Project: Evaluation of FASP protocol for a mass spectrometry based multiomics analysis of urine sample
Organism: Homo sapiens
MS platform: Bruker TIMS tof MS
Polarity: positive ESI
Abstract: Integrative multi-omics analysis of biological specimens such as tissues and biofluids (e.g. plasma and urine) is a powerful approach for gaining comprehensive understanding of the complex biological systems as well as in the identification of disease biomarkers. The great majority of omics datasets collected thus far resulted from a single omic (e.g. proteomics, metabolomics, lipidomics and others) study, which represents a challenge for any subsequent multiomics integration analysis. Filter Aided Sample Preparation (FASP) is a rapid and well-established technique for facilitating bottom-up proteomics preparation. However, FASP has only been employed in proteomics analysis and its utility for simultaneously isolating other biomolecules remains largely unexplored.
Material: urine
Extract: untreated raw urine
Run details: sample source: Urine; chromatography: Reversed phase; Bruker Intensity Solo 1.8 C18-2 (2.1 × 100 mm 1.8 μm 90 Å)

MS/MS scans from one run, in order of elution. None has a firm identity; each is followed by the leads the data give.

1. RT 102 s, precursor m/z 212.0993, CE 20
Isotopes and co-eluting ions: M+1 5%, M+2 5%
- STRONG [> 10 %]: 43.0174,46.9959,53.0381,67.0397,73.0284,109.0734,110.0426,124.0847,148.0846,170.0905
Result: Likely formula C9H13N3O3 ([M+H]+, ion C9H14N3O3+). This scan alone may not settle the call. Estimated probability 0.88.
Peaks:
43.0174 C2H3O+
53.0381 C4H5+
73.0284 C3H5O2+
124.0847 C6H10N3+ (C3H4O3 lost)
148.0846 C8H10N3+ (CH2O2 + H2O lost)
170.0905 C7H12N3O2+ (C2H2O lost)

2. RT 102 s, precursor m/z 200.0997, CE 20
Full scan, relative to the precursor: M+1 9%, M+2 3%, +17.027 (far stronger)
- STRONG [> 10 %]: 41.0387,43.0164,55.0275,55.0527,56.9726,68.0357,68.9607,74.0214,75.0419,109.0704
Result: Best ion formula, uncertain: C8H14N3O3+. Class: Carboxylic acids and derivatives. This scan alone may not settle the call. Estimated probability 0.84.
Peaks:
41.0387 C3H5+
55.0275 C2H3N2+
55.0527 C4H7+
74.0214 C2H4NO2+

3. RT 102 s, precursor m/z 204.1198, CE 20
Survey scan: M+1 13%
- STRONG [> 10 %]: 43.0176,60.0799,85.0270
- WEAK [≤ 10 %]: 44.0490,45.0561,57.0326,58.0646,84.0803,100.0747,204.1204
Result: [M]+ of C9H18NO4; a weak lead is Acetylcarnitine, CC(=O)OC(CC(=O)O)C[N+](C)(C)C or something close to it. Estimated probability 0.65.
Peaks:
43.0176 C2H3O+
44.0490 C2H6N+
57.0326 C3H5O+
58.0646 C3H8N+
60.0799 C3H10N+
84.0803 C5H10N+
85.0270 C4H5O2+
100.0747 C5H10NO+
204.1204 C9H18NO4+ (precursor)
Structure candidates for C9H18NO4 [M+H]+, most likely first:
Acetylcarnitine, CC(=O)OC(CC(=O)O)C[N+](C)(C)C (0.30)
not listed (0.70)

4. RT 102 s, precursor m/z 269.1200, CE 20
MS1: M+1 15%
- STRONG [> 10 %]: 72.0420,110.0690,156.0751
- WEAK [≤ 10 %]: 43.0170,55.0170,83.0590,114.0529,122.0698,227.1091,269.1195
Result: [M+H]+ of C11H16N4O4, probably N-Acetyl-L-carnosine, CC(=O)NCCC(=O)NC(Cc1cnc[nH]1)C(=O)O. Estimated probability 0.90.
Peaks:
43.0170 C2H3O+
55.0170 C3H3O+
83.0590 C4H7N2+ from *Cc1cnc[nH]1
110.0690 C5H8N3+ histidine immonium
122.0698 C6H8N3+
156.0751 C6H10N3O2+ from *NC(Cc1cnc[nH]1)C(=O)O
Structure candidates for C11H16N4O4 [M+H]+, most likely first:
N-Acetyl-L-carnosine, CC(=O)NCCC(=O)NC(Cc1cnc[nH]1)C(=O)O (0.90)
not listed (0.10)

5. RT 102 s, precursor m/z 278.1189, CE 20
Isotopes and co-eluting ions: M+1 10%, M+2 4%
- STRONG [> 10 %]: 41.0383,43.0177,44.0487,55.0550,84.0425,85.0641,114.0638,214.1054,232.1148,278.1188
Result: Likely formula C11H19NO7 ([M+H]+, ion C11H20NO7+). This scan alone may not settle the call. Estimated probability 0.92.
Peaks:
41.0383 C3H5+
43.0177 C2H3O+
44.0487 C2H6N+
55.0550 C4H7+
84.0425 C4H6NO+
85.0641 C5H9O+
214.1054 C10H16NO4+ (CH2O2 + H2O lost)
232.1148 C10H18NO5+ (CH2O2 lost)
278.1188 C11H20NO7+ (precursor)

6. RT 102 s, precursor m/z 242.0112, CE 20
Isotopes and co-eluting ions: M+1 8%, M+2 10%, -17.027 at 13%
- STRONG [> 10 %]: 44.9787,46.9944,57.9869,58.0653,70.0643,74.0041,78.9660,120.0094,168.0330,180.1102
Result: Likely formula C6H11NO5S2 ([M+H]+, ion C6H12NO5S2+). This scan alone may not settle the call. Estimated probability 0.78.
Peaks:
44.9787 CHS+
46.9944 CH3S+
58.0653 C3H8N+
70.0643 C4H8N+
74.0041 C2H4NS+
78.9660 CH3S2+
120.0094 C3H6NO2S+
168.0330 C4H10NO4S+ (C2H2OS lost)
Structure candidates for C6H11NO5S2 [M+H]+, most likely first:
3-Mercaptolactate-cysteine disulfide, NC(CSSCC(O)C(=O)O)C(=O)O (0.24)
not listed (0.76)

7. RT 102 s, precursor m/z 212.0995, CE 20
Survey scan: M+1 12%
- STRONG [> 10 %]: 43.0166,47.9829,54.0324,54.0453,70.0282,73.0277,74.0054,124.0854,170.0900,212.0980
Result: Likely formula C9H13N3O3 ([M+H]+, ion C9H14N3O3+). This scan alone may not settle the call. Estimated probability 0.74.
Peaks:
43.0166 C2H3O+
54.0324 C3H4N+
70.0282 C3H4NO+
73.0277 C3H5O2+
124.0854 C6H10N3+ (C3H4O3 lost)
170.0900 C7H12N3O2+ (C2H2O lost)
Structure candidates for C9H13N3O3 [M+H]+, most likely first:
N-Acetyl-1-methyl-histidine, CC(=O)NC(Cc1cn(C)cn1)C(=O)O (0.26)
2-acetamido-4-(1H-imidazol-5-yl)butanoic acid, CC(=O)NC(CCc1cnc[nH]1)C(=O)O (0.07)
not listed (0.67)

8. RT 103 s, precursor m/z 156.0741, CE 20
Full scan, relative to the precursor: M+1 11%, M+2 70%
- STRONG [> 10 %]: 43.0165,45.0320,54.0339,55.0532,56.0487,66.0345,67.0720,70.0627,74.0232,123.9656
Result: Likely formula C6H9N3O2 ([M+H]+, ion C6H10N3O2+). This scan alone may not settle the call. Estimated probability 0.83.
Peaks:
43.0165 C2H3O+
54.0339 C3H4N+
55.0532 C4H7+
56.0487 C3H6N+
66.0345 C4H4N+ (C2H6N2O2 lost)
74.0232 C2H4NO2+ (C4H6N2 lost)
Structure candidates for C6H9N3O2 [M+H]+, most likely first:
medazomide, CN1N=C(C(N)=O)CCC1=O (0.35)
not listed (0.65)

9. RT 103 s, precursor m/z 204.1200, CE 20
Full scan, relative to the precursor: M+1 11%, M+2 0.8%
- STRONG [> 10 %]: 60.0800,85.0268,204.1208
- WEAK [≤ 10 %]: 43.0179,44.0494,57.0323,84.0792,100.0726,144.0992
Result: [M]+ of C9H18NO4; a weak lead is Acetylcarnitine, CC(=O)OC(CC(=O)O)C[N+](C)(C)C or something close to it. Estimated probability 0.66.
Peaks:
43.0179 C2H3O+
57.0323 C3H5O+
60.0800 C3H10N+
84.0792 C5H10N+
85.0268 C4H5O2+
204.1208 C9H18NO4+ (precursor)
Structure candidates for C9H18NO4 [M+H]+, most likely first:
Acetylcarnitine, CC(=O)OC(CC(=O)O)C[N+](C)(C)C (0.30)
not listed (0.70)

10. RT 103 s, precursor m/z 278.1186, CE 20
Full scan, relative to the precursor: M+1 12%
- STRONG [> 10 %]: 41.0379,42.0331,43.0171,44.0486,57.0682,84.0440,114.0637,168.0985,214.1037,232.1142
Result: Likely formula C11H19NO7 ([M+H]+, ion C11H20NO7+). Class: Carboxylic acids and derivatives. This scan alone may not settle the call. Estimated probability 0.92.
Peaks:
41.0379 C3H5+
42.0331 C2H4N+
43.0171 C2H3O+
44.0486 C2H6N+
57.0682 C4H9+
84.0440 C4H6NO+
232.1142 C10H18NO5+ (CH2O2 lost)

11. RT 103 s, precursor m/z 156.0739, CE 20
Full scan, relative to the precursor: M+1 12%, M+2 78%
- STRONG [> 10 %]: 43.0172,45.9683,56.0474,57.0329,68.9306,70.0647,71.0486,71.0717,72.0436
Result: Likely formula C6H9N3O2 ([M+H]+, ion C6H10N3O2+). This scan alone may not settle the call. Estimated probability 0.81.
Peaks:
43.0172 C2H3O+
56.0474 C3H6N+
57.0329 C3H5O+ (C3H5N3O lost)
70.0647 C4H8N+ (C2H2N2O2 lost)
71.0486 C4H7O+ (C2H3N3O lost)
72.0436 C3H6NO+ (C3H4N2O lost)
Structure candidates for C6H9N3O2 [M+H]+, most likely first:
histidine, NC(Cc1c[nH]cn1)C(=O)O (0.44)
medazomide, CN1N=C(C(N)=O)CCC1=O (0.04)
4-azido-6,8-dioxabicyclo[3.2.1]octane, [N-]=[N+]=NC1CCC2COC1O2 (0.03)
not listed (0.49)

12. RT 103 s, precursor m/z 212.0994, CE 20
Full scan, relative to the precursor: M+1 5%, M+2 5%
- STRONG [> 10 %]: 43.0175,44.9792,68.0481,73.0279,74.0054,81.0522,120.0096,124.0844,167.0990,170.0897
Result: Likely formula C9H13N3O3 ([M+H]+, ion C9H14N3O3+). This scan alone may not settle the call. Estimated probability 0.74.
Peaks:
43.0175 C2H3O+
68.0481 C4H6N+
73.0279 C3H5O2+
124.0844 C6H10N3+ (C3H4O3 lost)
170.0897 C7H12N3O2+ (C2H2O lost)
Structure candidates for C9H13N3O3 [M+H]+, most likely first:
N-Acetyl-1-methyl-histidine, CC(=O)NC(Cc1cn(C)cn1)C(=O)O (0.26)
2-acetamido-4-(1H-imidazol-5-yl)butanoic acid, CC(=O)NC(CCc1cnc[nH]1)C(=O)O (0.07)
not listed (0.67)

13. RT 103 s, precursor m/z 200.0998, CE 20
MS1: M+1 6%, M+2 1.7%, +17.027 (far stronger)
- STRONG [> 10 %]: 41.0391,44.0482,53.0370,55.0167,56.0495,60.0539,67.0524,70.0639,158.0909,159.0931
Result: [M+H-H2O]+ of C8H15N3O4; a weak lead is Acetylcitrulline, CC(=O)NC(CCCNC(N)=O)C(=O)O or something close to it. Class: Carboxylic acids and derivatives. This scan alone may not settle the call. Estimated probability 0.55.
Peaks:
41.0391 C3H5+
44.0482 C2H6N+
53.0370 C4H5+
55.0167 C3H3O+
56.0495 C3H6N+
67.0524 C5H7+
70.0639 C4H8N+
158.0909 C6H12N3O2+ (C2H2O lost)
Structure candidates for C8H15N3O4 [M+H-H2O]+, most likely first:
Acetylcitrulline, CC(=O)NC(CCCNC(N)=O)C(=O)O (0.32)
not listed (0.68)

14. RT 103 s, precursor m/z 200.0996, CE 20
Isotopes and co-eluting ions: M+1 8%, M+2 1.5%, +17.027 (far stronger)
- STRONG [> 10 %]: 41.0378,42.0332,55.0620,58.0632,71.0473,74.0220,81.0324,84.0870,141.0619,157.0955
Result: [M+H-H2O]+ of C8H15N3O4; a weak lead is Acetylcitrulline, CC(=O)NC(CCCNC(N)=O)C(=O)O or something close to it. This scan alone may not settle the call. Estimated probability 0.55.
Peaks:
41.0378 C3H5+
42.0332 C2H4N+
58.0632 C3H8N+
74.0220 C2H4NO2+
81.0324 C5H5O+
157.0955 C7H13N2O2+ (HNCO lost)
Structure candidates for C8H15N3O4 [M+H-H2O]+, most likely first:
Acetylcitrulline, CC(=O)NC(CCCNC(N)=O)C(=O)O (0.36)
not listed (0.64)

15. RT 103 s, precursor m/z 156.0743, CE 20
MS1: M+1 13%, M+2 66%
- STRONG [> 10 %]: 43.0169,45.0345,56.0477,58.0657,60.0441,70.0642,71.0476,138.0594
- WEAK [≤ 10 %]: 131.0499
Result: Best ion formula, uncertain: C6H10N3O2+. This scan alone may not settle the call. Estimated probability 0.88.
Peaks:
43.0169 C2H3O+
45.0345 C2H5O+
56.0477 C3H6N+
58.0657 C3H8N+ (C3H2N2O2 lost)
60.0441 C2H6NO+ (C4H4N2O lost)
70.0642 C4H8N+ (C2H2N2O2 lost)

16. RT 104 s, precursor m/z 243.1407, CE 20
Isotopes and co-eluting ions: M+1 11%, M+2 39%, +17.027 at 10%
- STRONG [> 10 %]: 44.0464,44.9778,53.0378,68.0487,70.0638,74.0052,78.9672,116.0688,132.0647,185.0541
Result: Low-mass fragments fit 116.0688 C5H10NO2+, 70.0638 C4H8N+.

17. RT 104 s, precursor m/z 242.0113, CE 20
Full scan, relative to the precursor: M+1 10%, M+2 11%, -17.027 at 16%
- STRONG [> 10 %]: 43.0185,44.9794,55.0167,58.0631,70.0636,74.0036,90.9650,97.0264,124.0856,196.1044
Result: Likely formula C6H11NO5S2 ([M+H]+, ion C6H12NO5S2+). This scan alone may not settle the call. Estimated probability 0.80.
Peaks:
43.0185 C2H3O+
44.9794 CHS+
55.0167 C3H3O+
58.0631 C3H8N+
70.0636 C4H8N+
90.9650 C2H3S2+
97.0264 C5H5O2+
Structure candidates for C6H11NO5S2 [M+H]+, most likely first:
3-Mercaptolactate-cysteine disulfide, NC(CSSCC(O)C(=O)O)C(=O)O (0.24)
not listed (0.76)

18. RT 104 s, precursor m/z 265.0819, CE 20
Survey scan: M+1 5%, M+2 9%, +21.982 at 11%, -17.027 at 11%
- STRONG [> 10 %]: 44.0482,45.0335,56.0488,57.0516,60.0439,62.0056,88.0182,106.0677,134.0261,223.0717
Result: Mass differences fit C2H2O to 223.0717, C8H13NO5 to 62.0056. Low-mass fragments fit 60.0439 C2H6NO+, 56.0488 C3H6N+, 45.0335 C2H5O+, 44.0482 C2H6N+.

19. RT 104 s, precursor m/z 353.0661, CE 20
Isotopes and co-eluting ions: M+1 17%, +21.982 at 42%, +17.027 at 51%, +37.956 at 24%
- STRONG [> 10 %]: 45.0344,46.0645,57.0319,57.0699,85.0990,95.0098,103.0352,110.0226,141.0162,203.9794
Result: Low-mass fragments fit 85.0990 C6H13+, 57.0699 C4H9+, 57.0319 C3H5O+, 46.0645 C2H8N+, 45.0344 C2H5O+.

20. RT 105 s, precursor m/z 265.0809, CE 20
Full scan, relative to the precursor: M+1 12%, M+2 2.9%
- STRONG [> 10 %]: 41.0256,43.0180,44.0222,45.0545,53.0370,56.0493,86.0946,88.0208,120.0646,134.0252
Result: Candidate ion formulas, none certain: C12H13N2O5+ (score 0.40, explains 70%). Low-mass fragments fit 120.0646 C4H10NO3+, 86.0946 C5H12N+, 56.0493 C3H6N+, 43.0180 C2H3O+.

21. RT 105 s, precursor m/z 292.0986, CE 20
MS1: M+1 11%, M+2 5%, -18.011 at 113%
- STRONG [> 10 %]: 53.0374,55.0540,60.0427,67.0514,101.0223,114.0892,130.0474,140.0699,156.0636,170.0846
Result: Mass differences fit C6H10O5 to 130.0474. Low-mass fragments fit 60.0427 C2H6NO+, 55.0540 C4H7+.

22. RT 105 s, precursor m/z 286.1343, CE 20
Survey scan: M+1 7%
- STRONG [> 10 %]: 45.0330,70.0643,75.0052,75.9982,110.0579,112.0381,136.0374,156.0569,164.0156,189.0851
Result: Low-mass fragments fit 70.0643 C4H8N+, 45.0330 C2H5O+.

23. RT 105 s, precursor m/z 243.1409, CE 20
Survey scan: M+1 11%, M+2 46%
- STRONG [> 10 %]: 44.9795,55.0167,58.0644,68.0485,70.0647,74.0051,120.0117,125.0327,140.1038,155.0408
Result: Low-mass fragments fit 70.0647 C4H8N+, 58.0644 C3H8N+, 55.0167 C3H3O+.

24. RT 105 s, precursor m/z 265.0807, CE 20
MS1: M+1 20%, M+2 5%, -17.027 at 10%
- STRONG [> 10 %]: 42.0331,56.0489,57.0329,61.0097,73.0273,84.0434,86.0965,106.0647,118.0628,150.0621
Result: Candidate ion formulas, none certain: C12H13N2O5+ (score 0.52, explains 79%); C10H12F3N2O3+ (score 0.11, explains 87%). The first would be C12H12N2O5 as [M+H]+. If C12H13N2O5+: peaks explained: 118.0628 C8H8N+, 106.0647 C7H8N+, 84.0434 C4H6NO+, 73.0273 C3H5O2+, 57.0329 C3H5O+, 56.0489 C3H6N+, 42.0331 C2H4N+.

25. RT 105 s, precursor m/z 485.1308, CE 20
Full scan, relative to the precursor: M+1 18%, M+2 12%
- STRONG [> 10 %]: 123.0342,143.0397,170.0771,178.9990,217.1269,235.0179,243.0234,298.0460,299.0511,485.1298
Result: Unknown.

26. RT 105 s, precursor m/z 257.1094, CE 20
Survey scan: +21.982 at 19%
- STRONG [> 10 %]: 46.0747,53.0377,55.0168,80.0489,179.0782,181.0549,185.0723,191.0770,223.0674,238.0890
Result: Low-mass fragments fit 55.0168 C3H3O+.

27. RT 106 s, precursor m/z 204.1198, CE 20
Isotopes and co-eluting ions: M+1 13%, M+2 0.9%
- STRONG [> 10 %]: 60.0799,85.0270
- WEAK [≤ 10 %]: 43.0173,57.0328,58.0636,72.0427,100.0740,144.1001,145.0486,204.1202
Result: [M]+ of C9H18NO4; a weak lead is Acetylcarnitine, CC(=O)OC(CC(=O)O)C[N+](C)(C)C or something close to it. Estimated probability 0.66.
Peaks:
43.0173 C2H3O+
57.0328 C3H5O+
58.0636 C3H8N+
60.0799 C3H10N+
72.0427 C3H6NO+
85.0270 C4H5O2+
100.0740 C5H10NO+
144.1001 C7H14NO2+ (C2H4O2 lost)
145.0486 C6H9O4+ (C3H9N lost)
204.1202 C9H18NO4+ (precursor)
Structure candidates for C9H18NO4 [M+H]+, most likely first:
Acetylcarnitine, CC(=O)OC(CC(=O)O)C[N+](C)(C)C (0.30)
not listed (0.70)

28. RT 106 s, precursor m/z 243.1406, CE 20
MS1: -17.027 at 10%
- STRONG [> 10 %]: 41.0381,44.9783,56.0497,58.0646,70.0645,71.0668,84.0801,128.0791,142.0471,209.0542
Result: Low-mass fragments fit 84.0801 C5H10N+, 70.0645 C4H8N+, 58.0646 C3H8N+, 56.0497 C3H6N+, 41.0381 C3H5+.

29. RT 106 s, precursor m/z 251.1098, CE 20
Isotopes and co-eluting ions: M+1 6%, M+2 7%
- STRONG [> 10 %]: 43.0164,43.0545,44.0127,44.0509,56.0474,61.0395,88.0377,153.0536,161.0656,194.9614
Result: Low-mass fragments fit 88.0377 C3H6NO2+, 56.0474 C3H6N+, 44.0509 C2H6N+, 43.0545 C3H7+, 43.0164 C2H3O+.

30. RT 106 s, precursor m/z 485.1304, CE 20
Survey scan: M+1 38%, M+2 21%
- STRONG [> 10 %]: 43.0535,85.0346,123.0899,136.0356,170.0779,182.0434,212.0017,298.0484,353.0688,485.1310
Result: Low-mass fragments fit 43.0535 C3H7+.

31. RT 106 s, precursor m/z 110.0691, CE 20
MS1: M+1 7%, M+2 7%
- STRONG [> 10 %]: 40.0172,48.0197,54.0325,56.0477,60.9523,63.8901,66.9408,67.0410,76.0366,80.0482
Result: Low-mass fragments fit 56.0477 C3H6N+, 54.0325 C3H4N+, 40.0172 C2H2N+.

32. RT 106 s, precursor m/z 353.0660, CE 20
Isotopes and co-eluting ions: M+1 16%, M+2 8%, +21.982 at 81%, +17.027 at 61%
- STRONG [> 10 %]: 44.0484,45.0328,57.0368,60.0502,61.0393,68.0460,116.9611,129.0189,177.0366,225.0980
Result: The ion at 177.0366 would be the monomer if this is a proton-bound dimer. Mass differences fit C6H8O6 to 177.0366. Low-mass fragments fit 45.0328 C2H5O+, 44.0484 C2H6N+.

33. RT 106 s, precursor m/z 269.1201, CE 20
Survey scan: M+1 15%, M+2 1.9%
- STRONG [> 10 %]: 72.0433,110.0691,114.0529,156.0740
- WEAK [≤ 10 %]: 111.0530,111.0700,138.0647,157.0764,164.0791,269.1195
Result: [M+H]+ of C11H16N4O4, probably N-Acetyl-L-carnosine, CC(=O)NCCC(=O)NC(Cc1cnc[nH]1)C(=O)O. Estimated probability 0.90.
Peaks:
72.0433 C3H6NO+
110.0691 C5H8N3+ histidine immonium
Structure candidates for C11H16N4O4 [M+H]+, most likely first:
N-Acetyl-L-carnosine, CC(=O)NCCC(=O)NC(Cc1cnc[nH]1)C(=O)O (0.90)
not listed (0.10)

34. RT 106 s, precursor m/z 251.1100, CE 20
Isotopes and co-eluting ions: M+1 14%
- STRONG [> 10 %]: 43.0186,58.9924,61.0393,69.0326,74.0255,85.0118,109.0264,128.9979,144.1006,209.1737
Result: Best ion formula, uncertain: C11H15N4O3+. Another ion of the same compound would help confirm this.
